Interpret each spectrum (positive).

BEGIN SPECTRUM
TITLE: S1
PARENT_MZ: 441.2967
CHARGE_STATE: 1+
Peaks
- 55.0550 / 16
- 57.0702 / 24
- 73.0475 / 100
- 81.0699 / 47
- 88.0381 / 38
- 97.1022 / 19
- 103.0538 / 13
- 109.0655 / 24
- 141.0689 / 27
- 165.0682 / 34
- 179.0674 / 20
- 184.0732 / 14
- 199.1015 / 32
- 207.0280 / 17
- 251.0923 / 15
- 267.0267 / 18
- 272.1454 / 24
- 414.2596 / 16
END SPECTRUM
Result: Ion formula probably C26H42NaO4+. A better scan would help confirm this. Some main peaks are unassigned, so the spectrum may be mixed. RT = 1000 s

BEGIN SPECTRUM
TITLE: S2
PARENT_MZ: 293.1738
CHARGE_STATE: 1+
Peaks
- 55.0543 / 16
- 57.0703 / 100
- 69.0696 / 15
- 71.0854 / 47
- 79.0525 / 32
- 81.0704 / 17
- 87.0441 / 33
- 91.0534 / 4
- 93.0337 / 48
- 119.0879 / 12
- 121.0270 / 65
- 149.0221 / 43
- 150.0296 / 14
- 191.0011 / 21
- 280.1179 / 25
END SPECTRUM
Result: Fragments: 149.0221 C8H5O3+, 93.0337 C6H5O+, 87.0441 C4H7O2+, 81.0704 C6H9+, 71.0854 C5H11+, 57.0703 C4H9+. Ion C17H25O4+, likely [M+H]+ of C17H24O4; structure open. RT = 998 s.
Chance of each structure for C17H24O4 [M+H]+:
- 0.12 1-O-butyl 2-O-(3-methylbutyl) benzene-1,2-dicarboxylate, CCCCOC(=O)c1ccccc1C(=O)OCCC(C)C
- 0.06 4-decanoyloxybenzoic acid, CCCCCCCCCC(=O)Oc1ccc(C(=O)O)cc1
- 0.05 CCC(C)COC(=O)c1ccccc1C(=O)OCC(C)C
- 0.03 CC(C)CCOC(=O)c1ccccc1C(=O)OCC(C)C
- 0.74 other

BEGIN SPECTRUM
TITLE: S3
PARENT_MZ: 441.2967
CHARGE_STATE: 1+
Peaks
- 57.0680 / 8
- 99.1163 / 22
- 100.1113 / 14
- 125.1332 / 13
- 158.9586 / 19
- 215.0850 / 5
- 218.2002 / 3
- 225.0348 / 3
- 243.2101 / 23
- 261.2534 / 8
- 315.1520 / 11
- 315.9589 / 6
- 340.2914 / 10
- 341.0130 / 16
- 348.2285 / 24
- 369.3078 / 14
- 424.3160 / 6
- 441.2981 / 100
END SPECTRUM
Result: Tentatively Diisononyl phthalate, CC(C)CCCCCCOC(=O)c1ccccc1C(=O)OCCCCCCC(C)C or a related isomer (C26H42O4, [M+Na]+). RT = 998 s

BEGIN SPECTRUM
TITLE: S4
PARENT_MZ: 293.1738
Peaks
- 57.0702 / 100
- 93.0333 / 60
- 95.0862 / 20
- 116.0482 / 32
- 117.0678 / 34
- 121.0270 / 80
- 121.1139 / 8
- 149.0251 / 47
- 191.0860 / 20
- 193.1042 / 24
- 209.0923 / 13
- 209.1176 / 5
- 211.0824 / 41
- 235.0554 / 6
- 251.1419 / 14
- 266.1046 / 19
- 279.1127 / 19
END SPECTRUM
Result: Assigned ions: 209.1176 C12H17O3+, 191.0860 C15H11+, 95.0862 C7H11+, 93.0333 C6H5O+, 57.0702 C4H9+. Ion C17H25O4+, likely [M+H]+ of C17H24O4; structure open. RT = 995 s

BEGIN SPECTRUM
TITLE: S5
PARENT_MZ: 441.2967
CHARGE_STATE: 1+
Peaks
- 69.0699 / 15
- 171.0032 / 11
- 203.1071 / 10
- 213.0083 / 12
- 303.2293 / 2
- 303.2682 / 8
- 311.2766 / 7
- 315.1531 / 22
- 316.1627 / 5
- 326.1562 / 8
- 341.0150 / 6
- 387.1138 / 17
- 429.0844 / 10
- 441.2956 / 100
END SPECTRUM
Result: Peaks explained: 303.2682 C21H35O+, 203.1071 C13H15O2+, 69.0699 C5H9+. Ion formula probably C26H42NaO4+. RT = 1000 s

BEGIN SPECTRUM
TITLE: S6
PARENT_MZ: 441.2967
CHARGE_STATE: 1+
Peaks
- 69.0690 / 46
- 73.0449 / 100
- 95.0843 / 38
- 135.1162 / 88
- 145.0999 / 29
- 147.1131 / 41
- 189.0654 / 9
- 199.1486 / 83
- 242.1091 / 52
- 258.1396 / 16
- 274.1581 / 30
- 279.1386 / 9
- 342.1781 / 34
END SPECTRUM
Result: Ion formula probably C26H42NaO4+. A better scan would help confirm this. RT = 998 s

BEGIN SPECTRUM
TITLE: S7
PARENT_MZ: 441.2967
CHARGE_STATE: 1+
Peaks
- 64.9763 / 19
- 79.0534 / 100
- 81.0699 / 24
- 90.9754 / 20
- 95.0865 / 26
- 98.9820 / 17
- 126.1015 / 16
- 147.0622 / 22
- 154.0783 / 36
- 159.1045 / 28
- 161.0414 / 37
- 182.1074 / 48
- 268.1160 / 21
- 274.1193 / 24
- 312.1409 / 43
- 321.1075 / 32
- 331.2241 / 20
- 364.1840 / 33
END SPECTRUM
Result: Ion formula probably C26H42NaO4+. A better scan would help confirm this. RT = 999 s

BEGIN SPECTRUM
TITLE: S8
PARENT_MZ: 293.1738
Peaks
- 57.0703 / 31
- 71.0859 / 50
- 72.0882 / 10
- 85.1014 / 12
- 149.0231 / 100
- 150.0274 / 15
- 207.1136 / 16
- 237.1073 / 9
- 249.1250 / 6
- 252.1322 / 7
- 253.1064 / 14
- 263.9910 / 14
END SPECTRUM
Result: Ion C17H25O4+, likely [M+H]+ of C17H24O4; structure open. A better scan would help confirm this. RT = 995 s.
Chance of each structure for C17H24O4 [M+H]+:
- 0.14 2-nonoxycarbonylbenzoic acid, CCCCCCCCCOC(=O)c1ccccc1C(=O)O
- 0.12 monoisononyl phthalate, CC(C)CCCCCCOC(=O)c1ccccc1C(=O)O
- 0.04 2-(2-methyloctoxycarbonyl)benzoic acid, CCCCCCC(C)COC(=O)c1ccccc1C(=O)O
- 0.03 2-(4-methyloctoxycarbonyl)benzoic acid, CCCCC(C)CCCOC(=O)c1ccccc1C(=O)O
- 0.67 other

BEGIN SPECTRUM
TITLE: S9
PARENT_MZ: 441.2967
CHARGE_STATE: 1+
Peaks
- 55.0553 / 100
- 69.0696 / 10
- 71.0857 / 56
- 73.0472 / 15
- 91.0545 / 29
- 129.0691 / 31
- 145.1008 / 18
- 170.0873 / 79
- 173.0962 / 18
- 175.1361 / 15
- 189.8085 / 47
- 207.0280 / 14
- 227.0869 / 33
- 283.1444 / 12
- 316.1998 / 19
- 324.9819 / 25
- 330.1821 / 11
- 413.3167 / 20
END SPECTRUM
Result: Ion formula probably C26H42NaO4+. A better scan would help confirm this. RT = 1000 s

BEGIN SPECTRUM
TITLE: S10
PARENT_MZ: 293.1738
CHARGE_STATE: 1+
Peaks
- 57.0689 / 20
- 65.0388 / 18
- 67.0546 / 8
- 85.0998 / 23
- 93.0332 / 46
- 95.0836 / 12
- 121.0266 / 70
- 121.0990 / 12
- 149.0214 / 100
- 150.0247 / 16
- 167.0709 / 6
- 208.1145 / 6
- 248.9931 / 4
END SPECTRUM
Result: Composition C17H25O4+; not identified further. A better scan would help confirm this. Some main peaks are unassigned, so the spectrum may be mixed. RT = 1000 s

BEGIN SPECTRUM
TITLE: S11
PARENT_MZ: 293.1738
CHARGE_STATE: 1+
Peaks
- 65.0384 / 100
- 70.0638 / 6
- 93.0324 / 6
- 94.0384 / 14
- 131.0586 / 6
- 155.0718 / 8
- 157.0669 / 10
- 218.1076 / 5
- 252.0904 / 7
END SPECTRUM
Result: Ion C17H25O4+, likely [M+H]+ of C17H24O4; structure open. A better scan would help confirm this. RT = 998 s.
Chance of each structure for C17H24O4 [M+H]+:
- 0.11 monoisononyl phthalate, CC(C)CCCCCCOC(=O)c1ccccc1C(=O)O
- 0.07 2-nonoxycarbonylbenzoic acid, CCCCCCCCCOC(=O)c1ccccc1C(=O)O
- 0.82 other

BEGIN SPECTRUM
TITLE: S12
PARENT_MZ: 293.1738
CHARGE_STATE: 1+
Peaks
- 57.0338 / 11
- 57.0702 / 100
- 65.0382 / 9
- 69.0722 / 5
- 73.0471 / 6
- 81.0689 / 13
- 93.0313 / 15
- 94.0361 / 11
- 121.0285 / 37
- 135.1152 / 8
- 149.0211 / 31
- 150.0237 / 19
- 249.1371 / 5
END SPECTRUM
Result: Ion C17H25O4+, likely [M+H]+ of C17H24O4; structure open. A better scan would help confirm this. RT = 996 s.
Chance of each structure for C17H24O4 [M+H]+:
- 0.09 1-O-butyl 2-O-(3-methylbutyl) benzene-1,2-dicarboxylate, CCCCOC(=O)c1ccccc1C(=O)OCCC(C)C
- 0.05 4-decanoyloxybenzoic acid, CCCCCCCCCC(=O)Oc1ccc(C(=O)O)cc1
- 0.04 CCC(C)COC(=O)c1ccccc1C(=O)OCC(C)C
- 0.03 CC(C)CCOC(=O)c1ccccc1C(=O)OCC(C)C
- 0.79 other

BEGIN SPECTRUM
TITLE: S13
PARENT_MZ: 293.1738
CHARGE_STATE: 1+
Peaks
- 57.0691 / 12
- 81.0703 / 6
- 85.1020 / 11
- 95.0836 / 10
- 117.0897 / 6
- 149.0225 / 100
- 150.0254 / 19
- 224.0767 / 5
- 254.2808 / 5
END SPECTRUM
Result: Tentatively 2-nonoxycarbonylbenzoic acid, CCCCCCCCCOC(=O)c1ccccc1C(=O)O or a related isomer (C17H24O4, [M+H]+). RT = 1000 s.
Chance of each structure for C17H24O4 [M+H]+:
- 0.18 monoisononyl phthalate, CC(C)CCCCCCOC(=O)c1ccccc1C(=O)O
- 0.17 2-nonoxycarbonylbenzoic acid, CCCCCCCCCOC(=O)c1ccccc1C(=O)O
- 0.65 other

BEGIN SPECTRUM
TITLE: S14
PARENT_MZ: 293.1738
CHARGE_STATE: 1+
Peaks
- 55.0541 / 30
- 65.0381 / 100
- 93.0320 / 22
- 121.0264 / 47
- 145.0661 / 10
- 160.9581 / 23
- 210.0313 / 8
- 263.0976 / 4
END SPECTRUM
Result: Ion C17H25O4+, likely [M+H]+ of C17H24O4; structure open. A better scan would help confirm this. RT = 1000 s.
Chance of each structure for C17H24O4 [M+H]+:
- 0.11 monoisononyl phthalate, CC(C)CCCCCCOC(=O)c1ccccc1C(=O)O
- 0.07 2-nonoxycarbonylbenzoic acid, CCCCCCCCCOC(=O)c1ccccc1C(=O)O
- 0.82 other

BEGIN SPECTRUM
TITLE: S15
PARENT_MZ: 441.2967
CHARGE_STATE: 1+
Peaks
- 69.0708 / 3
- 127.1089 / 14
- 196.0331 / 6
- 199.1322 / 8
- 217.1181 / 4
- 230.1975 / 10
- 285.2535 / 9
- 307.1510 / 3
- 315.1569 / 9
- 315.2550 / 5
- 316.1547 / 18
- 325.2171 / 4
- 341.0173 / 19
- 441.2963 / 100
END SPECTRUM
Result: Ion formula probably C26H42NaO4+. A better scan would help confirm this. RT = 997 s

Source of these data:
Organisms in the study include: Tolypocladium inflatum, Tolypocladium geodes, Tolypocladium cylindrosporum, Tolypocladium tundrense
MS platform: 6545 Q-TOF LC/MS
Preparation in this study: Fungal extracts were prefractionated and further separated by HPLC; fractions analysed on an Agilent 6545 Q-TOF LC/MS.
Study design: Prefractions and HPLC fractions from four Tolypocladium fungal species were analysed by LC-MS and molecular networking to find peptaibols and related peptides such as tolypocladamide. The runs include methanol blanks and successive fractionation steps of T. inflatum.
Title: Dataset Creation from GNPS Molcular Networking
